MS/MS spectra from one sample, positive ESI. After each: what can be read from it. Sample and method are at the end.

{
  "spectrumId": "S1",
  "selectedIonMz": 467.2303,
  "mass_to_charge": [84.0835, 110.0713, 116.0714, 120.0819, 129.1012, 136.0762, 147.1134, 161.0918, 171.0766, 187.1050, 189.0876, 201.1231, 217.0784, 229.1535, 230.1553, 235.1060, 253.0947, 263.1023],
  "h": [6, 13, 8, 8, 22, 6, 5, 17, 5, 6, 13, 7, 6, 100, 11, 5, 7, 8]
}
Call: Small ions: 161.0918 C6H13N2O3+, 136.0762 C8H10NO+, 120.0819 C8H10N+, 116.0714 C5H10NO2+, 110.0713 C5H8N3+. Observed at 177 s.

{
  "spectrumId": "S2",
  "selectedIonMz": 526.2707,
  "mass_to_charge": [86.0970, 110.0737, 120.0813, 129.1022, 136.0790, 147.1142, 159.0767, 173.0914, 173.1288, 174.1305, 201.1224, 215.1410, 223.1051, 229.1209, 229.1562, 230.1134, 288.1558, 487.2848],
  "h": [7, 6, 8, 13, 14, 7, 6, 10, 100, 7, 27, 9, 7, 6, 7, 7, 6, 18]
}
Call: Small ions: 159.0767 C6H11N2O3+, 120.0813 C8H10N+, 86.0970 C5H12N+. Observed at 177 s.

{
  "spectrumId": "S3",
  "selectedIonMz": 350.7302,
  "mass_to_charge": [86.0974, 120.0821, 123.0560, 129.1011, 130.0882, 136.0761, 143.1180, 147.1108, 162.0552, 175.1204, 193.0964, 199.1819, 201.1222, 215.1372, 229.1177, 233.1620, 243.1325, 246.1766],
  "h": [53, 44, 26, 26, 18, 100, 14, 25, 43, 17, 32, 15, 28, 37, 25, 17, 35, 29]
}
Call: Small ions: 136.0761 C8H10NO+, 86.0974 C5H12N+. Observed at 189 s.

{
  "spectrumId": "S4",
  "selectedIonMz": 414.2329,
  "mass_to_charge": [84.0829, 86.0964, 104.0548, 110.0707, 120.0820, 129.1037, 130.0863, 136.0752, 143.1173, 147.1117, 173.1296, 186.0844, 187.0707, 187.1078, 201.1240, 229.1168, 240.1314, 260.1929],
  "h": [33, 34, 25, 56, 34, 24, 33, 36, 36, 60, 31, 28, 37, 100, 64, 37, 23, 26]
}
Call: Small ions: 110.0707 C5H8N3+, 86.0964 C5H12N+. Observed at 181 s.

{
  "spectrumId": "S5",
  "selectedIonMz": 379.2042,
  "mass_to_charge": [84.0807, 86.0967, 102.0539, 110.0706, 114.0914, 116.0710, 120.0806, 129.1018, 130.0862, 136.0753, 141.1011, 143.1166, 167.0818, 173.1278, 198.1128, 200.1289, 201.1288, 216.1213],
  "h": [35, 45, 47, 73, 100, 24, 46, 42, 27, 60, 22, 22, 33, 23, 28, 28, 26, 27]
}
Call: Small ions: 120.0806 C8H10N+, 116.0710 C5H10NO2+, 110.0706 C5H8N3+, 86.0967 C5H12N+, 84.0807 C5H10N+. Observed at 178 s.

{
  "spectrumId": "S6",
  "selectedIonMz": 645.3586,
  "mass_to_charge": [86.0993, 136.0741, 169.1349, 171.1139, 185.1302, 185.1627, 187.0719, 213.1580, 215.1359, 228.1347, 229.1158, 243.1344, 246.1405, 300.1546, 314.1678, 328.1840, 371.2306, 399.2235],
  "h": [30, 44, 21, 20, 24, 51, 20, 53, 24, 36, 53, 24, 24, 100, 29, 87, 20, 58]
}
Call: No annotation. Observed at 197 s.

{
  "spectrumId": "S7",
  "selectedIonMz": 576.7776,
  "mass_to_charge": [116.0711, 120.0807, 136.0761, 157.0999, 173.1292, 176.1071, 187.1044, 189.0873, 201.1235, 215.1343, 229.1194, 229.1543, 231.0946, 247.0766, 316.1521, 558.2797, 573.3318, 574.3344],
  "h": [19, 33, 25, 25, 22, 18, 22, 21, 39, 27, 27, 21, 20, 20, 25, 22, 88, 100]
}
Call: Small ions: 136.0761 C8H10NO+, 120.0807 C8H10N+, 116.0711 C5H10NO2+. Observed at 176 s.

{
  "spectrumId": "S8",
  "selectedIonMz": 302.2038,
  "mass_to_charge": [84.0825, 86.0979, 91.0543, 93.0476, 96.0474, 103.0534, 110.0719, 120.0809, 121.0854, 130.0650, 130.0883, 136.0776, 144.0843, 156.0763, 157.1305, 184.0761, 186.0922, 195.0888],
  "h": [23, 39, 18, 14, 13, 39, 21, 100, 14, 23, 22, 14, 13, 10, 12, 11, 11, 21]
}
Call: Small ions: 91.0543 C7H7+. Observed at 181 s.

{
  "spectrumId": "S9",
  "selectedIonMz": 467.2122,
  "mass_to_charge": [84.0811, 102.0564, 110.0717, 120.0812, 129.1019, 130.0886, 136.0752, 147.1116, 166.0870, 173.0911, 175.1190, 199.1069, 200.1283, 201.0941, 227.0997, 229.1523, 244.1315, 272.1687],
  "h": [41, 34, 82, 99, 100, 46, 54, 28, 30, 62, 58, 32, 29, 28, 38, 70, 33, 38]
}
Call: Likely formula C21H30N4O8 ([M+H]+, ion C21H31N4O8+). This scan alone may not settle the call. Estimated probability 0.80. Observed at 176 s.
Ranked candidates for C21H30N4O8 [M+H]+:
CC(N)C(=O)NC(CCC(=O)O)C(=O)NC(C(=O)NC(Cc1ccccc1)C(=O)O)C(C)O 16%
not listed 84%
Assigned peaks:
84.0811: C5H10N+
110.0717: C5H8N3+
120.0812: C8H10N+
129.1019: C6H13N2O+
136.0752: C8H10NO+
166.0870: C9H12NO2+
175.1190: C6H15N4O2+
200.1283: C10H18NO3+
227.0997: C5H15N4O6+

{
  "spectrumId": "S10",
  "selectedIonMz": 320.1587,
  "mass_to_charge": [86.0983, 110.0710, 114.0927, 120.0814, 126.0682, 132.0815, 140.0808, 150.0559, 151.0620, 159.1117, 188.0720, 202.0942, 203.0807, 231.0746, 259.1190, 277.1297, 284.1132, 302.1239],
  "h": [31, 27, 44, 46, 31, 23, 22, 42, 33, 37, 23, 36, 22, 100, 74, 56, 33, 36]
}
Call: Small ions: 132.0815 C9H10N+, 120.0814 C8H10N+, 110.0710 C5H8N3+. Observed at 174 s.

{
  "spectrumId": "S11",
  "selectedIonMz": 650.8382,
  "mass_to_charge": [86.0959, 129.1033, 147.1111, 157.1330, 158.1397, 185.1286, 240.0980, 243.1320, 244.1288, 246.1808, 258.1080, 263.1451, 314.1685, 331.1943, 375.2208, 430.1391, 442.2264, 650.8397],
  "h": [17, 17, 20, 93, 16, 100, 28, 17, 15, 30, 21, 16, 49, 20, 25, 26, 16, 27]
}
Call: Small ions: 158.1397 C6H16N5+, 129.1033 C6H13N2O+, 86.0959 C5H12N+. Observed at 189 s.

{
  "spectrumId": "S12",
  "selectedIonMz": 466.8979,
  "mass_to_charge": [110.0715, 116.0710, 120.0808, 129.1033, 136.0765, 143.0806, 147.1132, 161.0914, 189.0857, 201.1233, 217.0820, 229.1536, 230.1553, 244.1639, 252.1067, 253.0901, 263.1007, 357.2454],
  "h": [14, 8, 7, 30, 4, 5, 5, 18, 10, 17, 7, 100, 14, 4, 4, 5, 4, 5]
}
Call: Small ions: 129.1033 C6H13N2O+, 120.0808 C8H10N+, 116.0710 C5H10NO2+. Observed at 178 s.

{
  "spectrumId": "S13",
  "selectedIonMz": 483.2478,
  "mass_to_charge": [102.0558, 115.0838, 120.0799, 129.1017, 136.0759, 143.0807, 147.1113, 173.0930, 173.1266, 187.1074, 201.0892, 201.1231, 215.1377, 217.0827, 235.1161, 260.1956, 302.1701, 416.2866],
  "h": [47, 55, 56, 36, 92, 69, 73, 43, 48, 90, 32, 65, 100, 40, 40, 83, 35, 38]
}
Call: Small ions: 102.0558 C4H8NO2+. Observed at 185 s.

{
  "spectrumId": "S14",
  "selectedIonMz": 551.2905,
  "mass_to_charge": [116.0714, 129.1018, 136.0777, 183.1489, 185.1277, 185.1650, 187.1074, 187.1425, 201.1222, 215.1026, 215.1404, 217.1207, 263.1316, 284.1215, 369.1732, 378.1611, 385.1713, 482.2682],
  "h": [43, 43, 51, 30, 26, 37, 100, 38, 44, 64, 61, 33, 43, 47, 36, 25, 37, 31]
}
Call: Small ions: 116.0714 C5H10NO2+. Observed at 185 s.

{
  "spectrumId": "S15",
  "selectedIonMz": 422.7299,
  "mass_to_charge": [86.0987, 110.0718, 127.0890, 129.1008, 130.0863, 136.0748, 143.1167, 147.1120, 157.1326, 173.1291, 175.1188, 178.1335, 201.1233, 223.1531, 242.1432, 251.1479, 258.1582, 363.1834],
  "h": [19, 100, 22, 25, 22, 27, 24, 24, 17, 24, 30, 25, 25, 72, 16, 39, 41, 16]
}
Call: Unknown. Observed at 190 s.

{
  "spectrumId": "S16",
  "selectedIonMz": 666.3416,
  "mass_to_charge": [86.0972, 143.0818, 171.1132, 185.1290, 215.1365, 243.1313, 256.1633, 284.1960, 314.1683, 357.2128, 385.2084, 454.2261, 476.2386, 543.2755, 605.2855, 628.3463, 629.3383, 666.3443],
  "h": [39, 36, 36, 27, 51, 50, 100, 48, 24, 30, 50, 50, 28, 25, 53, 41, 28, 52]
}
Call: Small ions: 143.0818 C6H11N2O2+, 86.0972 C5H12N+. Observed at 196 s.

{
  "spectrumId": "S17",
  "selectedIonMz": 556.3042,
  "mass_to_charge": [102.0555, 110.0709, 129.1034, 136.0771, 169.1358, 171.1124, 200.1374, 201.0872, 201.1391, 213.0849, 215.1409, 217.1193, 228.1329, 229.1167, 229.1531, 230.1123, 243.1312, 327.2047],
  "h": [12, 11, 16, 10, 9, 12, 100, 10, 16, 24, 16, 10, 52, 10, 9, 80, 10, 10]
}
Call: Likely formula C24H41N7O8 ([M+H]+, ion C24H42N7O8+). This scan alone may not settle the call. Estimated probability 0.90. Observed at 177 s.
Ranked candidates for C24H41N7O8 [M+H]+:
CCC(C)C(NC(=O)C(N)CC(N)=O)C(=O)NC(C(=O)N1CCCC1C(=O)NC(CC(N)=O)C(=O)O)C(C)C (in silico) 11%
CC(C)CC(NC(=O)C(N)CC(N)=O)C(=O)NC(C(=O)N1CCCC1C(=O)NC(CC(N)=O)C(=O)O)C(C)C (in silico) 4%
CC(NC(=O)CN)C(=O)NC(C(=O)NC(C(=O)N1CCCC1C(=O)NC(CC(N)=O)C(=O)O)C(C)C)C(C)C 3%
not listed 82%
Assigned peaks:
102.0555: C4H8NO2+
110.0709: C5H8N3+
129.1034: C6H13N2O+
171.1124: C8H15N2O2+
201.0872: C8H13N2O4+
215.1409: C13H17N3+•
228.1329: C8H16N6O2+•
229.1167: C8H15N5O3+•
230.1123: C7H14N6O3+•
243.1312: C6H19N4O6+

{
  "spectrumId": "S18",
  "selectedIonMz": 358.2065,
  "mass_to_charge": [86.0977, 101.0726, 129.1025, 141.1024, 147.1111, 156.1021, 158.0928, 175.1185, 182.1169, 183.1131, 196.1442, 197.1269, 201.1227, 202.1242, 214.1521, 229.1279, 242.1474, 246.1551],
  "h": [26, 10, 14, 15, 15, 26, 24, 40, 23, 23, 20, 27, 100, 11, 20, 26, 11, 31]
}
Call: No confident match or formula. Observed at 179 s.

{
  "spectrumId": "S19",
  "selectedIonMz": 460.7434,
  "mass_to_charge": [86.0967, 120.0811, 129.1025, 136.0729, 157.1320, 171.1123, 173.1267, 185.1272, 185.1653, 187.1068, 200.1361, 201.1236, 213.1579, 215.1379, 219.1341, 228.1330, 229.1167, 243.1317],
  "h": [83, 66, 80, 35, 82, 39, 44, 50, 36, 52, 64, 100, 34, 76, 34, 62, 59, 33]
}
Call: Small ions: 120.0811 C8H10N+, 86.0967 C5H12N+. Observed at 191 s.

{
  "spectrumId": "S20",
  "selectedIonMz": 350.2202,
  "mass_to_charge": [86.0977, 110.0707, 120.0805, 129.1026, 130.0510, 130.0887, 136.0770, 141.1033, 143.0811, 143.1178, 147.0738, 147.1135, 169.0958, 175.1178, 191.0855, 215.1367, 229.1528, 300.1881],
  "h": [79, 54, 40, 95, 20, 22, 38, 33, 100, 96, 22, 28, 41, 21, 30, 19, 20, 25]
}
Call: Small ions: 143.0811 C6H11N2O2+, 141.1033 C7H13N2O+, 129.1026 C6H13N2O+, 120.0805 C8H10N+, 110.0707 C5H8N3+. Observed at 185 s.

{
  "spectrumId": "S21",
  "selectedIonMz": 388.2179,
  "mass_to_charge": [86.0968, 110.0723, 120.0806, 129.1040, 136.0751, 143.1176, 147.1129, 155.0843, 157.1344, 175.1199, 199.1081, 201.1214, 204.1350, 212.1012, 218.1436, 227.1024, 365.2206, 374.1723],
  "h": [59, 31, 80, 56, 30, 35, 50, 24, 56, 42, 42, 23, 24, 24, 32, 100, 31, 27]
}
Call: Small ions: 157.1344 C8H17N2O+, 147.1129 C6H15N2O2+, 120.0806 C8H10N+, 86.0968 C5H12N+. Observed at 184 s.

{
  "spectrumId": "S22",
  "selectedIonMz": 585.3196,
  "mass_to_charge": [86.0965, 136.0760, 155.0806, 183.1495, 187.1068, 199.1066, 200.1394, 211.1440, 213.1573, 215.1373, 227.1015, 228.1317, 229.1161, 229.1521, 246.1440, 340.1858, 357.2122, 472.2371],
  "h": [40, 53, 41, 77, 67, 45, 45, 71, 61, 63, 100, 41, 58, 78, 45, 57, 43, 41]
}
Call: Best ion formula, uncertain: C26H45N6O9+. Estimated probability 0.56. Observed at 194 s.
Assigned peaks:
86.0965: C5H12N+
136.0760: C8H10NO+
155.0806: C5H9N5O+•
183.1495: C10H19N2O+
199.1066: C7H13N5O2+•
200.1394: C9H18N3O2+
211.1440: C11H19N2O2+
228.1317: C5H18N5O5+
229.1161: C8H15N5O3+•

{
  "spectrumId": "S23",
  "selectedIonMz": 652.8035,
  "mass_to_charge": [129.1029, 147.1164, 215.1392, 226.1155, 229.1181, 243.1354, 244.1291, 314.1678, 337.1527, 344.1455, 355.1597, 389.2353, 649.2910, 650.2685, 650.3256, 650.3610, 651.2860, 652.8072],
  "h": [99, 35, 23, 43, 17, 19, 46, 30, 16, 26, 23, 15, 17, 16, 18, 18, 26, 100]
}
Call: Small ions: 147.1164 C11H15+, 129.1029 C6H13N2O+. Observed at 188 s.

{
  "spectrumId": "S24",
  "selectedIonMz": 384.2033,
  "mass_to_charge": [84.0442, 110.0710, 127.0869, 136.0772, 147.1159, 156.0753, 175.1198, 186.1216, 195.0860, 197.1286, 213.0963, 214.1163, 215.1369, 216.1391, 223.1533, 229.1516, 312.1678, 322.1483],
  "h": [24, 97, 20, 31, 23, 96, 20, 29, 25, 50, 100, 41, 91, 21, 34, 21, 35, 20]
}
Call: Small ions: 127.0869 C6H11N2O+, 110.0710 C5H8N3+, 84.0442 C4H6NO+. Observed at 174 s.

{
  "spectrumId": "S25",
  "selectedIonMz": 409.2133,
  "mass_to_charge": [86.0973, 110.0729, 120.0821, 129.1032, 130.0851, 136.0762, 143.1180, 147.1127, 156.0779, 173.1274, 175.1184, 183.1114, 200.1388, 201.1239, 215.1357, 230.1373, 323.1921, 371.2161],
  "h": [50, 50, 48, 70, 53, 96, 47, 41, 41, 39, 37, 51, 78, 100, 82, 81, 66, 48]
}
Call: Small ions: 147.1127 C6H15N2O2+, 136.0762 C8H10NO+, 129.1032 C6H13N2O+, 86.0973 C5H12N+. Observed at 176 s.

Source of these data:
Sample origin: Mus musculus
Instrument: maXis 4G
Material: caecum
Extract: methanol-water (7:3)
Treatment: vehicle
Dataset: Bile acids gavage experiment
